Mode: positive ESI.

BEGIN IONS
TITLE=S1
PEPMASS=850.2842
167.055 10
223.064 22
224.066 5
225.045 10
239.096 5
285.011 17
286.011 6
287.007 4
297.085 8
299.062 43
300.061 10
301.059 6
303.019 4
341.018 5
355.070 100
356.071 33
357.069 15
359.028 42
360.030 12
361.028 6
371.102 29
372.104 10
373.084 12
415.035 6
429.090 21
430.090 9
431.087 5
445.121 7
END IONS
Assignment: Reads as siloxane background ion. RT 14.3 min.

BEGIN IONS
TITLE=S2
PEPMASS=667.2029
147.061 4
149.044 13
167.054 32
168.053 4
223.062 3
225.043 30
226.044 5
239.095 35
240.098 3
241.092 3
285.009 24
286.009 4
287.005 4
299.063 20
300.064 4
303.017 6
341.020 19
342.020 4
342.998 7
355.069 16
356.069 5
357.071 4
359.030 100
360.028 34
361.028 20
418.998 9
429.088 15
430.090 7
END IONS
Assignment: Reads as siloxane background ion. RT 12.6 min.

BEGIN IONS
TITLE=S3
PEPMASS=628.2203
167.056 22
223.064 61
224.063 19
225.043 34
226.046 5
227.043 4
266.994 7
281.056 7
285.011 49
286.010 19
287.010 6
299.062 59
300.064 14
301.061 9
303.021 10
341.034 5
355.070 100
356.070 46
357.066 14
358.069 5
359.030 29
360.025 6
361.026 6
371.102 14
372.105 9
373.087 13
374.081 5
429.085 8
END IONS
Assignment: Reads as siloxane background ion. RT 11.4 min.

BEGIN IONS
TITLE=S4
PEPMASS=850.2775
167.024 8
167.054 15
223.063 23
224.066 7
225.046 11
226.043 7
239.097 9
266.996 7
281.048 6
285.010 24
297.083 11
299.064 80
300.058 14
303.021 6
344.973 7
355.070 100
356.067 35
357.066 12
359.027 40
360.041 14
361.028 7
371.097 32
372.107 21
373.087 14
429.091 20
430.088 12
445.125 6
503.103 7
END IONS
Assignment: Reads as siloxane background ion. RT 14.3 min.

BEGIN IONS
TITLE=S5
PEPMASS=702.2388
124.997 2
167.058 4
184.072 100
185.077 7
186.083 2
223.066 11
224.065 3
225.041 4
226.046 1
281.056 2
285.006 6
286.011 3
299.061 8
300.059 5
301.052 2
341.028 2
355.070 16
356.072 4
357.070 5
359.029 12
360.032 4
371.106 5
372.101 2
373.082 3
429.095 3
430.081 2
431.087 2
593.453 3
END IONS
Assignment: Reads as siloxane background ion. A better scan would help confirm this. RT 12.6 min.

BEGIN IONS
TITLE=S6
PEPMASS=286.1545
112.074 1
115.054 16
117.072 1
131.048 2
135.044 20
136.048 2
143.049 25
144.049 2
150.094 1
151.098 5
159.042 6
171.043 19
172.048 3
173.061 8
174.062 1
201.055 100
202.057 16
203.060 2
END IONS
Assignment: Best ion formula, uncertain: C16H20N3O2+. RT 4.1 min.
Peaks: 115.054: C9H7+; 135.044: C8H7O2+; 143.049: C10H7O+; 171.043: C11H7O2+; 173.061: C11H9O2+

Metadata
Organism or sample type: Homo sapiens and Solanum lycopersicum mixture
Acquired on: maXis
This injection: extract: 70/30 methanol/water, SPE Oasis HLB; serum percent: 75; material: mixture of human serum (NIST SRM 1950), human fecal extracts and tomato seedling extract
Project: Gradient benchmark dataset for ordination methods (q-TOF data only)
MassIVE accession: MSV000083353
